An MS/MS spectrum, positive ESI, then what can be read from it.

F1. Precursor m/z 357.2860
> 357.2882	1.000 C18H37N4O3+ precursor
> 298.2387	0.438 C17H32NO3+ (CH5N3 lost)
> 254.2486	0.289 C16H32NO+
> 207.1409	0.157
> 200.1996	0.177
> 175.1199	0.181 C6H15N4O2+
> 158.0911	0.346 C6H12N3O2+
> 129.1012	0.246 C6H13N2O+
> 116.0693	0.263
> 115.0844	0.167
> 113.0667	0.198
> 108.9035	0.173
> 86.0576	0.175
> 84.0822	0.165 C5H10N+
What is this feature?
[M+H]+ of C18H36N4O3; probably Arg-C12:0, CCCCCCCCCCCC(=O)NC(CCCNC(=N)N)C(=O)O or a near isomer. Confidence 0.79. tR 314 s.

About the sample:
Source given for the study: environmental samples
Instrument: maXis
Preparation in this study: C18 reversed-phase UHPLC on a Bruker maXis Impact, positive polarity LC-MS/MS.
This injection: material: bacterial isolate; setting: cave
Title: Cave Bacteria Metabolic Profiling
Tags: Cave Bacteria
